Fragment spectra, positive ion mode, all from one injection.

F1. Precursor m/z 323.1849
57.070 70 C4H9+
71.086 35 C5H11+
81.070 28 C6H9+
85.065 93 C5H9O+
93.070 40 C7H9+
99.080 27 C6H11O+
153.091 46 C9H13O2+
179.070 38
179.107 43 C11H15O2+
193.122 43 C12H17O2+
221.117 100 C13H17O3+
259.169 99
287.164 99
305.174 40 C16H26NaO4+
Result: Best ion formula, uncertain: C16H28NaO5+. This ion alone may not settle the call. Estimated probability 0.72. Elutes at 4.9 min.

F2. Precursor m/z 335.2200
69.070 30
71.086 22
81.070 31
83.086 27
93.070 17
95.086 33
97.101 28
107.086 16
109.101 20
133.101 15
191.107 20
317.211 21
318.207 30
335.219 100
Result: Fragments with one fitting formula: 109.101 C8H13+, 107.086 C8H11+, 97.101 C7H13+, 95.086 C7H11+, 93.070 C7H9+, 83.086 C6H11+, 81.070 C6H9+, 71.086 C5H11+, 69.070 C5H9+. Elutes at 5.0 min.

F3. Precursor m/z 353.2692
67.055 58 C5H7+
79.054 39 C6H7+
81.070 90 C6H9+
93.070 66 C7H9+
95.086 88 C7H11+
107.086 59 C8H11+
109.101 44 C8H13+
121.101 59
135.117 52
149.133 41 C11H17+
163.148 33 C12H19+
173.133 32 C13H17+
243.211 47 C18H27+
261.221 100 C18H29O+
Result: Tentatively the lipid MG 18:3 (C21H36O4, [M+H]+). Estimated probability 0.57. Elutes at 5.0 min.

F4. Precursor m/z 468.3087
57.070 10 C4H9+
58.066 100 C3H8N+
71.086 10 C5H11+
76.076 7 C3H10NO+
81.070 7 C6H9+
83.086 5 C6H11+
85.101 6 C6H13+
95.086 10 C7H11+
97.101 4
98.984 5 H4O4P+
109.101 6 C8H13+
155.011 17 C3H8O5P+
313.273 58 C19H37O3+
314.277 12
Result: Ion formula C22H47NO7P+; adduct and structure open. Class: Glycerophospholipids. A better scan would help confirm this. Estimated probability 0.91. Elutes at 5.1 min.

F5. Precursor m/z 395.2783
71.086 14 C5H11+
81.070 13 C6H9+
93.070 10 C7H9+
95.086 14 C7H11+
99.081 10 C6H11O+
107.086 13 C8H11+
109.101 10 C8H13+
125.096 9
133.101 9
166.123 13
223.193 13
224.201 50
225.204 12
395.279 100 precursor
Result: Best ion formula, uncertain: C23H39O5+. Estimated probability 0.82. Elutes at 5.1 min.

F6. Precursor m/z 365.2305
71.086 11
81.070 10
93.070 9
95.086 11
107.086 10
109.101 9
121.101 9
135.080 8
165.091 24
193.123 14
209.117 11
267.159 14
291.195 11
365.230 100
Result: Formula candidates: C21H33O5+, score 0.81. If C21H33O5+: fragments: 291.195 C18H27O3+, 267.159 C15H23O4+, 209.117 C12H17O3+, 193.123 C12H17O2+, 165.091 C10H13O2+, 135.080 C9H11O+, 109.101 C8H13+, 107.086 C8H11+, 95.086 C7H11+, 93.070 C7H9+, 81.070 C6H9+, 71.086 C5H11+. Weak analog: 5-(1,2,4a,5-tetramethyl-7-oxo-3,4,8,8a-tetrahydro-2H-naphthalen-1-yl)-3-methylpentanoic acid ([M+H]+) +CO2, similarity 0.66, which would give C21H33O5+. Elutes at 5.1 min.

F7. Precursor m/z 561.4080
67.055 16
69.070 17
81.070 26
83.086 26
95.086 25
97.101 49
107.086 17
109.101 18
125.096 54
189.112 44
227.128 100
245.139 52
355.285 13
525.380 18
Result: Fragments with one fitting formula: 109.101 C8H13+, 107.086 C8H11+, 97.101 C7H13+, 95.086 C7H11+, 83.086 C6H11+, 81.070 C6H9+, 69.070 C5H9+, 67.055 C5H7+. Elutes at 5.2 min.

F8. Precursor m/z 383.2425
67.055 5 C5H7+
71.086 6 C5H11+
81.070 3
99.080 5 C6H11O+
107.086 5 C8H11+
109.101 4 C8H13+
125.096 4
165.091 12 C10H13O2+
171.102 5 C9H15O3+
193.122 100 C12H17O2+
194.126 5
245.190 4
291.195 21 C18H27O3+
365.232 8 C21H33O5+
Result: Best ion formula, uncertain: C21H35O6+. A better scan would help confirm this. Estimated probability 0.76. Elutes at 5.0 min.

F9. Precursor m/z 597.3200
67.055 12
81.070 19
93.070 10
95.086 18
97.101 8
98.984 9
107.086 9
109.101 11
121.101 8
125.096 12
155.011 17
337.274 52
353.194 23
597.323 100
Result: Fragments with one fitting formula: 109.101 C8H13+, 107.086 C8H11+, 97.101 C7H13+, 95.086 C7H11+, 93.070 C7H9+, 81.070 C6H9+, 67.055 C5H7+. Elutes at 4.9 min.

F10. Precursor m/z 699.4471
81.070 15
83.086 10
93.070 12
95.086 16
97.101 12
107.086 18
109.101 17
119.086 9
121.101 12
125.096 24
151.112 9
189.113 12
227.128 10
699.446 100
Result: Formula candidates: C41H63O9+, score 0.54. If right, neutral C41H62O9, [M+H]+. If C41H63O9+: fragment formulas: 227.128 C12H19O4+, 189.113 C9H17O4+, 151.112 C10H15O+, 119.086 C9H11+, 109.101 C8H13+, 107.086 C8H11+, 97.101 C7H13+, 95.086 C7H11+, 93.070 C7H9+, 83.086 C6H11+, 81.070 C6H9+. Elutes at 5.2 min.

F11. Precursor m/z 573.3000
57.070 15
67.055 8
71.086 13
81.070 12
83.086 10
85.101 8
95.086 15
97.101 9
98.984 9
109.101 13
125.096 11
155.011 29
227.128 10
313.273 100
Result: Fragments with one fitting formula: 109.101 C8H13+, 97.101 C7H13+, 95.086 C7H11+, 85.101 C6H13+, 83.086 C6H11+, 81.070 C6H9+, 71.086 C5H11+, 67.055 C5H7+, 57.070 C4H9+. Elutes at 5.0 min.

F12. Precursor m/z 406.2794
57.070 22 C4H9+
67.055 6 C5H7+
83.086 6 C6H11+
97.101 21 C7H13+
107.086 6 C8H11+
109.101 8 C8H13+
125.096 32
127.112 21 C8H15O+
171.102 8 C9H15O3+
189.112 33 C9H17O4+
201.149 100 C11H21O3+
227.128 43
245.138 47 C12H21O5+
371.243 27 C20H35O6+
Result: Best ion formula, uncertain: C20H40NO7+. Elutes at 5.0 min.

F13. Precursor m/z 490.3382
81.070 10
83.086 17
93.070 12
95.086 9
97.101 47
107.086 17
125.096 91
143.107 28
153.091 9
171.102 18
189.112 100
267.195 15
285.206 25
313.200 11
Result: Formula candidates: C25H48NO8+, score 0.72. If C25H48NO8+: main product ions: 313.200 C17H29O5+, 285.206 C16H29O4+, 267.195 C16H27O3+, 189.112 C9H17O4+, 171.102 C9H15O3+, 153.091 C9H13O2+, 143.107 C8H15O2+, 107.086 C8H11+, 97.101 C7H13+, 95.086 C7H11+, 93.070 C7H9+, 83.086 C6H11+, 81.070 C6H9+. Elutes at 5.1 min.

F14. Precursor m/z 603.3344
83.086 17 C6H11+
97.101 49 C7H13+
107.086 17 C8H11+
125.096 72
153.091 23 C9H13O2+
171.102 14 C9H15O3+
188.092 21
189.112 61 C9H17O4+
227.128 100 C12H19O4+
245.138 14 C12H21O5+
299.258 52 C18H35O3+
300.261 16
397.222 35 C21H33O7+
415.233 40 C21H35O8+
Result: Best ion formula, uncertain: C30H51O12+. Elutes at 4.9 min.

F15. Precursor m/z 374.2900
69.070 34 C5H9+
81.070 58 C6H9+
83.086 43 C6H11+
95.086 69 C7H11+
97.065 100 C6H9O+
97.101 41 C7H13+
107.086 32 C8H11+
109.065 87 C7H9O+
109.101 50 C8H13+
121.101 57
125.096 36
275.201 35 C18H27O2+
293.211 82 C18H29O3+
339.254 43 C20H35O4+
Result: Likely formula C20H36O5 ([M+NH4]+, ion C20H40NO5+). Estimated probability 0.88. Elutes at 5.2 min.

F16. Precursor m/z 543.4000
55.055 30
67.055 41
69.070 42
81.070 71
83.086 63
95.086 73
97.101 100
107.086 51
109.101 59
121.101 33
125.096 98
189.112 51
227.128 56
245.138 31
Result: Fragments with one fitting formula: 109.101 C8H13+, 107.086 C8H11+, 97.101 C7H13+, 95.086 C7H11+, 83.086 C6H11+, 81.070 C6H9+, 69.070 C5H9+, 67.055 C5H7+, 55.055 C4H7+. Formula candidates: C29H55N2O7+, score 0.30. Elutes at 5.2 min.

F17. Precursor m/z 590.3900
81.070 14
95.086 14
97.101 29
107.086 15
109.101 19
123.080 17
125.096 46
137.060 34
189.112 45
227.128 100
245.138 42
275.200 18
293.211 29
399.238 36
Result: Formula candidates: C30H56NO10+, score 0.70. If C30H56NO10+: fragments: 399.238 C21H35O7+, 293.211 C18H29O3+, 275.200 C18H27O2+, 245.138 C12H21O5+, 227.128 C12H19O4+, 189.112 C9H17O4+, 137.060 C8H9O2+, 109.101 C8H13+, 107.086 C8H11+, 97.101 C7H13+, 95.086 C7H11+, 81.070 C6H9+. Elutes at 4.8 min.

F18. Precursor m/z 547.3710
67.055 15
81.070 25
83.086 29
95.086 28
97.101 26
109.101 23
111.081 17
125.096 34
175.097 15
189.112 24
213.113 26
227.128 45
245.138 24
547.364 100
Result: Fragments with one fitting formula: 111.081 C7H11O+, 109.101 C8H13+, 97.101 C7H13+, 95.086 C7H11+, 83.086 C6H11+, 81.070 C6H9+, 67.055 C5H7+. Elutes at 5.2 min.

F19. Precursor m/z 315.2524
57.070 100 C4H9+
67.055 46 C5H7+
81.070 49 C6H9+
93.070 25 C7H9+
95.086 44 C7H11+
97.101 35 C7H13+
107.086 30 C8H11+
109.101 62 C8H13+
123.117 25 C9H15+
125.096 39
127.112 84 C8H15O+
135.117 46
173.118 27 C9H17O3+
279.232 82 C18H31O2+
Result: Tentatively the lipid FA 18:1;O2 (C18H34O4, [M+H]+). Estimated probability 0.65. Elutes at 5.0 min.

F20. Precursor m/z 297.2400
57.070 75 C4H9+
67.055 52 C5H7+
69.070 66 C5H9+
71.086 79 C5H11+
81.070 100 C6H9+
83.086 71 C6H11+
95.086 97 C7H11+
97.101 52 C7H13+
107.086 47 C8H11+
109.101 56 C8H13+
121.101 72
135.117 63
149.133 47 C11H17+
219.211 52 C16H27+
Result: [M+Na]+ of C16H34O3; a weak lead is 2-(2-dodecoxyethoxy)ethanol, CCCCCCCCCCCCOCCOCCO or something close to it. Class: Organooxygen compounds. This ion alone may not settle the call. Estimated probability 0.65. Elutes at 5.1 min.

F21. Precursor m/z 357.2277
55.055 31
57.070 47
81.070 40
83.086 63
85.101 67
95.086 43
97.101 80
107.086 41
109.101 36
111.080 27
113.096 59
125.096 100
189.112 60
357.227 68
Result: Formula candidates: C19H33O6+, score 0.83. If right, neutral C19H32O6, [M+H]+. If C19H33O6+: assigned ions: 189.112 C9H17O4+, 113.096 C7H13O+, 111.080 C7H11O+, 109.101 C8H13+, 107.086 C8H11+, 97.101 C7H13+, 95.086 C7H11+, 85.101 C6H13+, 83.086 C6H11+, 81.070 C6H9+, 57.070 C4H9+, 55.055 C4H7+. Elutes at 4.9 min.

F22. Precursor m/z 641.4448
57.070 18 C4H9+
69.070 19 C5H9+
81.070 40 C6H9+
83.086 22 C6H11+
95.086 72 C7H11+
107.086 31 C8H11+
109.101 31 C8H13+
121.101 19
137.133 100 C10H17+
155.143 27 C10H19O+
229.159 23 C16H21O+
241.159 26 C17H21O+
435.326 23 C30H43O2+
623.432 24 C39H59O6+
Result: Best ion formula, uncertain: C39H61O7+. This ion alone may not settle the call. Estimated probability 0.82. Elutes at 5.2 min.

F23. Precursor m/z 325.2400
67.055 29 C5H7+
71.086 84 C5H11+
81.070 45 C6H9+
93.070 28 C7H9+
95.086 53 C7H11+
99.081 100 C6H11O+
107.086 23 C8H11+
109.101 49 C8H13+
121.101 30
125.096 42
127.112 20 C8H15O+
155.107 35 C9H15O2+
289.180 19
307.190 42
Result: Best ion formula, uncertain: C19H33O4+. Estimated probability 0.81. Elutes at 4.9 min.

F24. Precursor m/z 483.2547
81.070 5 C6H9+
95.086 5 C7H11+
97.101 9 C7H13+
107.086 5 C8H11+
109.101 4 C8H13+
125.096 14
189.112 11 C9H17O4+
211.094 9 C9H16NaO4+
239.126 26 C11H20NaO4+
267.120 9 C12H20NaO5+
289.154 4
295.151 13 C14H24NaO5+
301.154 3
483.256 100 precursor
Result: Best ion formula, uncertain: C23H40NaO9+. Estimated probability 0.59. Elutes at 4.8 min.

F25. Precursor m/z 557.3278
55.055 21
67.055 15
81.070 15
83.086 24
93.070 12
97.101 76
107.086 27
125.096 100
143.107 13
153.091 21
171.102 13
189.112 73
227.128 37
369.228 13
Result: Fragments with one fitting formula: 107.086 C8H11+, 97.101 C7H13+, 93.070 C7H9+, 83.086 C6H11+, 81.070 C6H9+, 67.055 C5H7+, 55.055 C4H7+. Formula candidates: C36H45O5+, score 0.50; C24H49N2O12+, score 0.37. Elutes at 4.9 min.

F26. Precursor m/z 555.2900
57.070 18 C4H9+
67.055 8 C5H7+
71.086 18 C5H11+
81.070 14 C6H9+
83.086 12 C6H11+
85.101 10 C6H13+
95.086 21 C7H11+
97.101 12 C7H13+
98.984 23 H4O4P+
109.101 14 C8H13+
125.096 12
155.011 100 C3H8O5P+
180.102 12
313.273 59 C19H37O3+
Result: Probably LPI 16:0, C25H49O12P, as [M+H-H2O]+. Estimated probability 0.80. Elutes at 5.0 min.

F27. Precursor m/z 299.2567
57.070 60 C4H9+
60.045 85
67.055 44 C5H7+
69.070 56 C5H9+
71.086 74 C5H11+
81.070 100 C6H9+
83.086 72 C6H11+
95.086 99 C7H11+
97.101 58 C7H13+
109.101 62 C8H13+
121.101 32
123.117 36 C9H15+
133.101 32
263.200 34
Result: Likely formula C18H34O3 ([M+H]+, ion C18H35O3+). Class: Fatty Acyls. Estimated probability 0.83. Elutes at 5.1 min.
Ranked candidates for C18H34O3 [M+H]+: 9-Oxooctadecanoic acid, CCCCCCCCCC(=O)CCCCCCCC(=O)O: 0.46; 10-Oxooctadecanoic acid, CCCCCCCCC(=O)CCCCCCCCC(=O)O: 0.05; FA 18:1+1O, CCCCCCCCC1OC1CCCCCCCC(=O)O: 0.04; other: 0.45

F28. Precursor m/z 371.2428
55.055 15 C4H7+
57.070 100 C4H9+
67.055 17 C5H7+
81.070 9 C6H9+
83.086 21 C6H11+
97.101 69 C7H13+
107.086 19 C8H11+
109.101 20 C8H13+
125.096 83
127.112 50 C8H15O+
171.102 12 C9H15O3+
189.112 57 C9H17O4+
227.128 20 C12H19O4+
371.243 54 precursor
Result: Best ion formula, uncertain: C20H35O6+. Estimated probability 0.88. Elutes at 5.0 min.

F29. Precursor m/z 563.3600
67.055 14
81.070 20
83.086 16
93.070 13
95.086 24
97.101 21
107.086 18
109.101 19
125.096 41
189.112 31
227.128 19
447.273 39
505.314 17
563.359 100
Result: Fragments with one fitting formula: 109.101 C8H13+, 107.086 C8H11+, 97.101 C7H13+, 95.086 C7H11+, 93.070 C7H9+, 83.086 C6H11+, 81.070 C6H9+, 67.055 C5H7+. Formula candidates: C32H51O8+, score 0.34. Elutes at 5.0 min.

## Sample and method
Organism or sample type: Homo sapiens
Instrument: Q Exactive
Preparation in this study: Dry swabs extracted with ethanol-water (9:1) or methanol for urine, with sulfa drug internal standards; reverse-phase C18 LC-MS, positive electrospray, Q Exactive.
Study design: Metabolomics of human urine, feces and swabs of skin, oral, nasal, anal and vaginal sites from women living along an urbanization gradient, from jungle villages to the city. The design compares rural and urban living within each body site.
Extract: ethanol-water (9:1)
Material: feces
Method: C18 positive ESI, Q Exactive
Clinical group: healthy
Study: Amerindians UrbanizationGradient
Tags: feces, urine, skin, urban
Repository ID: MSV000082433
